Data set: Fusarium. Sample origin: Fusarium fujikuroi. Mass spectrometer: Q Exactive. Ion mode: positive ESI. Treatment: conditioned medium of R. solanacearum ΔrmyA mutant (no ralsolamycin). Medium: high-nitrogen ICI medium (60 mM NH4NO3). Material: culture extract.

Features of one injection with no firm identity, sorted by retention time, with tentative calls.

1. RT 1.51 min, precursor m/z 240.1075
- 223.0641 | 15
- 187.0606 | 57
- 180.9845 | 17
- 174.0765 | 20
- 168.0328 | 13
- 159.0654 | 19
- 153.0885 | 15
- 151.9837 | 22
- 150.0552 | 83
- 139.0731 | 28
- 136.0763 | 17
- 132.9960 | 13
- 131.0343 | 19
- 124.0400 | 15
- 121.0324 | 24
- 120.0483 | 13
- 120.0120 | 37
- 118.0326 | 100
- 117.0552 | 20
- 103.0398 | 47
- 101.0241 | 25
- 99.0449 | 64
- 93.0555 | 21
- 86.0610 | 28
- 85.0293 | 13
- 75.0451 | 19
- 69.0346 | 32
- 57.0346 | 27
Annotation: The ion is C8H18NO7+. A better scan would help confirm this. Estimated probability 0.98.
Peaks:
- m/z 57.0346 C3H5O+
- m/z 69.0346 C4H5O+
- m/z 75.0451 C3H7O2+
- m/z 85.0293 C4H5O2+
- m/z 93.0555 C3H9O3+
- m/z 99.0449 C5H7O2+
- m/z 101.0241 C4H5O3+
- m/z 103.0398 C4H7O3+
- m/z 117.0552 C5H9O3+
- m/z 131.0343 C5H7O4+
- m/z 150.0552 C8H8NO2+
- m/z 159.0654 C7H11O4+
- m/z 174.0765 C7H12NO4+
- m/z 187.0606 C8H11O5+

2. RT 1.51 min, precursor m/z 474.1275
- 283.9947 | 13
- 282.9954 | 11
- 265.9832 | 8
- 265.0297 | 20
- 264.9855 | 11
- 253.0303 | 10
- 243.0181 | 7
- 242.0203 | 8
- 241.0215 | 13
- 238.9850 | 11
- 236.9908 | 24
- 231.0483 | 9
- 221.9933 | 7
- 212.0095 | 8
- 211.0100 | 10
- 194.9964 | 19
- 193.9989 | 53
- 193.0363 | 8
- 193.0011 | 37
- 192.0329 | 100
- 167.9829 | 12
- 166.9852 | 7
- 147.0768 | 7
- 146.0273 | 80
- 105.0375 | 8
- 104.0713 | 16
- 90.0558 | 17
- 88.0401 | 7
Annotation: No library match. Formula: undetermined. Low-mass fragments fit 147.0768 C5H11N2O3+, 104.0713 C4H10NO2+, 90.0558 C3H8NO2+, 88.0401 C3H6NO2+.

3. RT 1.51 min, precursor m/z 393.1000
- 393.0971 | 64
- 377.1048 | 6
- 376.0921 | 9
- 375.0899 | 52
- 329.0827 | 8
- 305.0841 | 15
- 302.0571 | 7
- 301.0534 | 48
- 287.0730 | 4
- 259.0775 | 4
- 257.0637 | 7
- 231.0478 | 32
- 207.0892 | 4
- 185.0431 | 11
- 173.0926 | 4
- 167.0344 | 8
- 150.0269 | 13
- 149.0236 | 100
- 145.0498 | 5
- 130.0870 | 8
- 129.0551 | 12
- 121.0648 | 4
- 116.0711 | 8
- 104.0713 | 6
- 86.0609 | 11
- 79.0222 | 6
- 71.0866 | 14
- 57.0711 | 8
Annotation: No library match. Formula: undetermined. Mass differences fit H2O to 375.0899, C6H10O5 to 231.0478. Low-mass fragments fit 116.0711 C5H10NO2+, 104.0713 C4H10NO2+, 86.0609 C4H8NO+, 71.0866 C5H11+, 57.0711 C4H9+.

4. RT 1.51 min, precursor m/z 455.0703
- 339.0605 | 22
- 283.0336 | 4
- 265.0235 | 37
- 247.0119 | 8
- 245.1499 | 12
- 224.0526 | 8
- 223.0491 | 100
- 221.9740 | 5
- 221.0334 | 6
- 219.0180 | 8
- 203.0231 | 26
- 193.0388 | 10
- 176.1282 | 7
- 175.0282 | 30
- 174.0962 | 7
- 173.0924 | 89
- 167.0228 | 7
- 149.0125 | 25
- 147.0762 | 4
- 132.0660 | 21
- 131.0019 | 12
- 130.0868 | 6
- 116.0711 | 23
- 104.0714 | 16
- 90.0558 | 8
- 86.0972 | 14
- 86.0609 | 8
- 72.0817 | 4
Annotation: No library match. Formula: undetermined. Low-mass fragments fit 173.0924 C7H13N2O3+, 132.0660 C5H10NO3+, 116.0711 C5H10NO2+, 104.0714 C4H10NO2+, 90.0558 C3H8NO2+, 86.0972 C5H12N+, 86.0609 C4H8NO+.

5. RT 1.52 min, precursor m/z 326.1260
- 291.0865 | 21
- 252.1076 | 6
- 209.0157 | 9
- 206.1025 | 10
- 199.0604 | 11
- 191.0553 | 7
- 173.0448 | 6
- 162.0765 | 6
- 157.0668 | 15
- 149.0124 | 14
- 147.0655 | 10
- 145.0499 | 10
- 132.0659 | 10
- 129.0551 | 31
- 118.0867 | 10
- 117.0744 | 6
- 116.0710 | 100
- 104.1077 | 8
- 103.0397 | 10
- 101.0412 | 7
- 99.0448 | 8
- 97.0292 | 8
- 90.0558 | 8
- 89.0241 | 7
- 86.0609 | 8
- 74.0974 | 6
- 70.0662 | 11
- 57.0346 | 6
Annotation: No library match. Formula: undetermined. Low-mass fragments fit 132.0659 C5H10NO3+, 118.0867 C5H12NO2+, 116.0710 C5H10NO2+, 104.1077 C5H14NO+, 103.0397 C4H7O3+, 99.0448 C5H7O2+, 97.0292 C5H5O2+, 90.0558 C3H8NO2+, 89.0241 C3H5O3+, 86.0609 C4H8NO+, 74.0974 C4H12N+, 70.0662 C4H8N+, 57.0346 C3H5O+.

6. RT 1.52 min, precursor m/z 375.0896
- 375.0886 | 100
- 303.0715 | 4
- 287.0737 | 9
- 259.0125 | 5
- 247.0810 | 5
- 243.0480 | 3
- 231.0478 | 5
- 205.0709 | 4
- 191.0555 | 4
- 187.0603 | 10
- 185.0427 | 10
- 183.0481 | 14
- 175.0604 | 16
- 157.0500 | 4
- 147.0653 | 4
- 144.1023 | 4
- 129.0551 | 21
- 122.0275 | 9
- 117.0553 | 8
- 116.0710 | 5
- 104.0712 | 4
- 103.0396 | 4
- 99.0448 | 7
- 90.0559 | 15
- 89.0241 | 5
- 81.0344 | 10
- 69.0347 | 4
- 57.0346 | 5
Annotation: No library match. Formula: undetermined. Mass differences fit C5H8O4 to 243.0480. Low-mass fragments fit 117.0553 C5H9O3+, 116.0710 C5H10NO2+, 104.0712 C4H10NO2+, 103.0396 C4H7O3+, 99.0448 C5H7O2+, 90.0559 C3H8NO2+, 89.0241 C3H5O3+, 81.0344 C5H5O+, 69.0347 C4H5O+, 57.0346 C3H5O+.

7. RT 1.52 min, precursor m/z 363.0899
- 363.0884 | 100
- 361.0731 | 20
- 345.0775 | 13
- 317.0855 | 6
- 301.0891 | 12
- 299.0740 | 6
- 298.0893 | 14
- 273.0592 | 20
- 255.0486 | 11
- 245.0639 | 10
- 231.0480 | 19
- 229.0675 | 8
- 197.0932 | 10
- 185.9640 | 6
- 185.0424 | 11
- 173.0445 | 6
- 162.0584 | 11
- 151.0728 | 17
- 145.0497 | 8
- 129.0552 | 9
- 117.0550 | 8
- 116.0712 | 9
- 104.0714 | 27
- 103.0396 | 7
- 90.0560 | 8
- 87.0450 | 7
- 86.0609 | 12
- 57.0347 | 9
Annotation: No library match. Formula: undetermined. Mass differences fit CH2O2 to 317.0855, CH2O2 + H2O to 299.0740, C5H8O4 to 231.0480. Low-mass fragments fit 117.0550 C5H9O3+, 116.0712 C5H10NO2+, 104.0714 C4H10NO2+, 103.0396 C4H7O3+, 90.0560 C3H8NO2+, 87.0450 C4H7O2+, 86.0609 C4H8NO+, 57.0347 C3H5O+.

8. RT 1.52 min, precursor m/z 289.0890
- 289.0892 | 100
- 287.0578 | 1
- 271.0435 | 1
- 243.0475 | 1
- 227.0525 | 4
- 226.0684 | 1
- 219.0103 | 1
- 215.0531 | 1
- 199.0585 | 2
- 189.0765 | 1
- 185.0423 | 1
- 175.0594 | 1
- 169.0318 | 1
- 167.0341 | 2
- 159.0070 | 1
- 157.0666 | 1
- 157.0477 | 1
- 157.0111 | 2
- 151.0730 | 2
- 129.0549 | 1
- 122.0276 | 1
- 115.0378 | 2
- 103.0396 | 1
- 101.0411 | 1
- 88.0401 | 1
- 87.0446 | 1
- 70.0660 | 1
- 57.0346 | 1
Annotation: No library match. Formula: undetermined. Mass differences fit C2H6O to 243.0475, C5H8O4 to 157.0477. Low-mass fragments fit 103.0396 C4H7O3+, 88.0401 C3H6NO2+, 87.0446 C4H7O2+, 70.0660 C4H8N+, 57.0346 C3H5O+. Often a marker: 70.0660 (proline immonium); isomers are possible.

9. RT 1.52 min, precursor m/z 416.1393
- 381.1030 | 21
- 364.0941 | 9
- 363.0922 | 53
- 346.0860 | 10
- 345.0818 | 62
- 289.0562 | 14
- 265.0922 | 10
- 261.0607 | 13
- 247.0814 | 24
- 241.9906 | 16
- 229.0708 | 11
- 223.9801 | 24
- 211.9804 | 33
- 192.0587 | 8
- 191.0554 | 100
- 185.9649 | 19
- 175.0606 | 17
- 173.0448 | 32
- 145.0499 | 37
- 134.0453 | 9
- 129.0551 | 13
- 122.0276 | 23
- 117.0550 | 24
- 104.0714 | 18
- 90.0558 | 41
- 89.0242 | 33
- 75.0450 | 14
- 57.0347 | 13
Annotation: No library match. Formula: undetermined. Mass differences fit H2O + NH3 to 381.1030. Low-mass fragments fit 117.0550 C5H9O3+, 104.0714 C4H10NO2+, 90.0558 C3H8NO2+, 89.0242 C3H5O3+, 75.0450 C3H7O2+, 57.0347 C3H5O+.

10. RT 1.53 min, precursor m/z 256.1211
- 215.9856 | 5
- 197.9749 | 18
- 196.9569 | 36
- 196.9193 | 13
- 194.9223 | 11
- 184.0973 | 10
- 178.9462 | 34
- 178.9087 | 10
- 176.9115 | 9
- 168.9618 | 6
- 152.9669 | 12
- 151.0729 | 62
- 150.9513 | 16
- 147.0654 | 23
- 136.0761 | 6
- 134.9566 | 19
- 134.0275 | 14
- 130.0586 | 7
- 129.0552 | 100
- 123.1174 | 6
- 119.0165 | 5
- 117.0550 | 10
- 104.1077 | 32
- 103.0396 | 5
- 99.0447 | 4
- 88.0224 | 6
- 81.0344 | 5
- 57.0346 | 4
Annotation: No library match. Formula: undetermined. Low-mass fragments fit 123.1174 C9H15+, 104.1077 C5H14NO+. Often a marker: 104.1077 (choline); isomers are possible.

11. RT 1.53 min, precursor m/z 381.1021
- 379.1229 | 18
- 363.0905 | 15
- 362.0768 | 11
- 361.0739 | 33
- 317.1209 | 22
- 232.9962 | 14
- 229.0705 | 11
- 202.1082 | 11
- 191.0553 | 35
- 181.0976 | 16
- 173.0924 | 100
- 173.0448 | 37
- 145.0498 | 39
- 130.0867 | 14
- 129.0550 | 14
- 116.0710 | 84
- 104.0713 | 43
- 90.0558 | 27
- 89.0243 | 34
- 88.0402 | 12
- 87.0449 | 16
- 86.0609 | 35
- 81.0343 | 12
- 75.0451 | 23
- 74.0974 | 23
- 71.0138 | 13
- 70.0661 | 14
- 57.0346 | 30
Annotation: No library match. Formula: undetermined. Low-mass fragments fit 173.0924 C7H13N2O3+, 116.0710 C5H10NO2+, 104.0713 C4H10NO2+, 90.0558 C3H8NO2+, 89.0243 C3H5O3+, 88.0402 C3H6NO2+, 87.0449 C4H7O2+, 86.0609 C4H8NO+, 81.0343 C5H5O+, 75.0451 C3H7O2+, 74.0974 C4H12N+, 71.0138 C3H3O2+, 70.0661 C4H8N+, 57.0346 C3H5O+.

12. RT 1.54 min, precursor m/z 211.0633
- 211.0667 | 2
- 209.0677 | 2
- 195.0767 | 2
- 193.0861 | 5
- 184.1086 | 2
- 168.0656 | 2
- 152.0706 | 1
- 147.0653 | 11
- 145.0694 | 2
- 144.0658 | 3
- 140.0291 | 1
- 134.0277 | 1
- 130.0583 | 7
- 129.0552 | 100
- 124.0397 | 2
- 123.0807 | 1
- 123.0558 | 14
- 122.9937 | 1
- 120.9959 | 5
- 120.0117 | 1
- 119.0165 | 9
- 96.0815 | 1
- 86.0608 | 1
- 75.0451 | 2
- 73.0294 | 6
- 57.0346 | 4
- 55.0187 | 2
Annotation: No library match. Formula candidates: C7H15O5S+ (score 0.44, explains 58%). Low-mass fragments fit 73.0294 C3H5O2+.

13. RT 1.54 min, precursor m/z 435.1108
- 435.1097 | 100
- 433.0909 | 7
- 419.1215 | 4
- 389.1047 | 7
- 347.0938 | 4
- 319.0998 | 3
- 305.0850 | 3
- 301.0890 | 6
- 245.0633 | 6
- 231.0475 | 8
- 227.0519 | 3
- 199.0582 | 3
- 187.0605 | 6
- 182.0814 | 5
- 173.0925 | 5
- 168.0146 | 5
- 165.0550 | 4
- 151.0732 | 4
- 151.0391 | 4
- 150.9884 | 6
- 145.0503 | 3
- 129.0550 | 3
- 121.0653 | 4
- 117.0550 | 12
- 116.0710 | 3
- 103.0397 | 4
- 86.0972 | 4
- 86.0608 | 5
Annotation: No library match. Formula: undetermined. Low-mass fragments fit 173.0925 C7H13N2O3+, 117.0550 C5H9O3+, 116.0710 C5H10NO2+, 103.0397 C4H7O3+, 86.0972 C5H12N+, 86.0608 C4H8NO+. Often a marker: 86.0972 (leucine or isoleucine immonium); isomers are possible.

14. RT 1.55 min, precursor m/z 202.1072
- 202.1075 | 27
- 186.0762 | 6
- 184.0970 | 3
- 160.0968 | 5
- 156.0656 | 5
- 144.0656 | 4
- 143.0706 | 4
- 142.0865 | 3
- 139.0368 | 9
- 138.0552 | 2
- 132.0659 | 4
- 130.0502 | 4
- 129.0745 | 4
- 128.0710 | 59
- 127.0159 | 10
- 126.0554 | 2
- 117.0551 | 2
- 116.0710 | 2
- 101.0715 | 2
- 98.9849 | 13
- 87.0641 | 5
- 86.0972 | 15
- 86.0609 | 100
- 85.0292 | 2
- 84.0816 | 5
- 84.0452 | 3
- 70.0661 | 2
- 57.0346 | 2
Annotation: Ion C9H16NO4+, likely [M+H]+ of C9H15NO4; structure open. Estimated probability 0.85.
Peaks:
- m/z 84.0816 C5H10N+
- m/z 86.0609 C4H8NO+
- m/z 86.0972 C5H12N+
- m/z 128.0710 C6H10NO2+
- m/z 130.0502 C5H8NO3+
- m/z 132.0659 C5H10NO3+
- m/z 156.0656 C7H10NO3+
- m/z 160.0968 C7H14NO3+
- m/z 186.0762 C8H12NO4+
- m/z 202.1075 precursor

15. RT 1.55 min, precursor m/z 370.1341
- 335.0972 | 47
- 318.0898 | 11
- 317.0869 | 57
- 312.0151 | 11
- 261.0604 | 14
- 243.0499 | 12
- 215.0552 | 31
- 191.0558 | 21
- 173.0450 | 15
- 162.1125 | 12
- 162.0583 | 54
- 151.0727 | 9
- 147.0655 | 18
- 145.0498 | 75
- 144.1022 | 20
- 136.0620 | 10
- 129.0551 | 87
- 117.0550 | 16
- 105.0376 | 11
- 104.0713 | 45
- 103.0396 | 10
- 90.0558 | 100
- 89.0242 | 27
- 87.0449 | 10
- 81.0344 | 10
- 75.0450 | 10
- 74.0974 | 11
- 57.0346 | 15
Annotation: Tentative composition C13H24NO11+. Estimated probability 0.57.
Peaks:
- m/z 57.0346 C3H5O+
- m/z 74.0974 C4H12N+
- m/z 75.0450 C3H7O2+
- m/z 81.0344 C5H5O+
- m/z 87.0449 C4H7O2+
- m/z 89.0242 C3H5O3+
- m/z 90.0558 C3H8NO2+
- m/z 103.0396 C4H7O3+
- m/z 104.0713 C4H10NO2+
- m/z 117.0550 C5H9O3+
- m/z 129.0551 C6H9O3+
- m/z 136.0620 C4H10NO4+
- m/z 144.1022 C7H14NO2+
- m/z 145.0498 C6H9O4+
- m/z 147.0655 C6H11O4+
- m/z 162.1125 C7H16NO3+
- m/z 173.0450 C7H9O5+
- m/z 191.0558 C7H11O6+
- m/z 243.0499 C10H11O7+
- m/z 261.0604 C10H13O8+
- m/z 317.0869 C13H17O9+
- m/z 335.0972 C13H19O10+

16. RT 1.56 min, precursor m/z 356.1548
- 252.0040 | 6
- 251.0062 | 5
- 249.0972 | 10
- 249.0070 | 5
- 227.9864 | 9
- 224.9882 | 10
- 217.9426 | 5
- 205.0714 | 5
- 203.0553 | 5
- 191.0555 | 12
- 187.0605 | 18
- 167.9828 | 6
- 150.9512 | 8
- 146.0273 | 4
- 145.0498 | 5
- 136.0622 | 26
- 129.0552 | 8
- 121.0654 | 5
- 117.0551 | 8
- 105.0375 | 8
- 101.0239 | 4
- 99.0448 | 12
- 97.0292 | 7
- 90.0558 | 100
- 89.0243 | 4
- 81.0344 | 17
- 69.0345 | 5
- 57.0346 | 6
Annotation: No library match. Formula candidates: C13H26NO10+ (score 0.43, explains 65%). Low-mass fragments fit 117.0551 C5H9O3+, 99.0448 C5H7O2+, 97.0292 C5H5O2+, 90.0558 C3H8NO2+, 81.0344 C5H5O+, 69.0345 C4H5O+, 57.0346 C3H5O+.

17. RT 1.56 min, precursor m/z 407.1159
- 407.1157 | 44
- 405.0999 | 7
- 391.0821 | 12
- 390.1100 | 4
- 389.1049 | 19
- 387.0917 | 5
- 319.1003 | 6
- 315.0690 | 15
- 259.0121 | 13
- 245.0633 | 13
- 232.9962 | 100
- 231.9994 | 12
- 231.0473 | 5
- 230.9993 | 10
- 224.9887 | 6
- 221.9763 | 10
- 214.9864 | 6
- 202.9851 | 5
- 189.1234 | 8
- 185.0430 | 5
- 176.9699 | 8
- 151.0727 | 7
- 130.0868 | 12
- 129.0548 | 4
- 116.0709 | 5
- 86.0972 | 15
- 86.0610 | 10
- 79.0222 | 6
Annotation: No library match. Formula: undetermined. Mass differences fit C6H10O5 to 245.0633. Low-mass fragments fit 116.0709 C5H10NO2+, 86.0972 C5H12N+, 86.0610 C4H8NO+.

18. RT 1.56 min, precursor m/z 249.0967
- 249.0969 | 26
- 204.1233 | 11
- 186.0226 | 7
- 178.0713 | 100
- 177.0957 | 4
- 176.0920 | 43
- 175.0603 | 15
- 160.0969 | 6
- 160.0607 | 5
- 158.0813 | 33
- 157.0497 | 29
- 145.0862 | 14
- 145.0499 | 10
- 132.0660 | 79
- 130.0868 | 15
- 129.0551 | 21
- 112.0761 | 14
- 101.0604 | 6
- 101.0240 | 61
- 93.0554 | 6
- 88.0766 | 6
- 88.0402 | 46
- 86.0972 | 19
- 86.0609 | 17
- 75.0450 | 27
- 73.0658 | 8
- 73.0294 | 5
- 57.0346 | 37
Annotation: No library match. Formula: undetermined. Low-mass fragments fit 132.0660 C5H10NO3+, 101.0604 C5H9O2+, 101.0240 C4H5O3+, 93.0554 C3H9O3+, 88.0766 C4H10NO+, 88.0402 C3H6NO2+, 86.0972 C5H12N+, 86.0609 C4H8NO+, 75.0450 C3H7O2+, 73.0658 C4H9O+, 57.0346 C3H5O+. Often a marker: 86.0972 (leucine or isoleucine immonium); isomers are possible.

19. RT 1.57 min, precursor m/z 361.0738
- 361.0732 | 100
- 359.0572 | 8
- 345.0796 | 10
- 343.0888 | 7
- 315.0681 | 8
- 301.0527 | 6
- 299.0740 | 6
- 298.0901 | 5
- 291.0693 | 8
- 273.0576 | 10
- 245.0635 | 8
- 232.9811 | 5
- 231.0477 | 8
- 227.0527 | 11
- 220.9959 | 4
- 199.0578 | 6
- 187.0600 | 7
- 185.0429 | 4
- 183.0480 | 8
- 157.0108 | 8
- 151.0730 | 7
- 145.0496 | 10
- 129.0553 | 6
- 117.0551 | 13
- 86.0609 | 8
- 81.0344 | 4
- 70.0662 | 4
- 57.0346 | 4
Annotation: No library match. Formula candidates: C10H21N2O8S2+ (score 0.09, explains 91%). Mass differences fit C2H4O2 to 301.0527, C6H8O6 to 185.0429. Low-mass fragments fit 117.0551 C5H9O3+, 86.0609 C4H8NO+, 81.0344 C5H5O+, 70.0662 C4H8N+, 57.0346 C3H5O+. Often a marker: 70.0662 (proline immonium); isomers are possible.
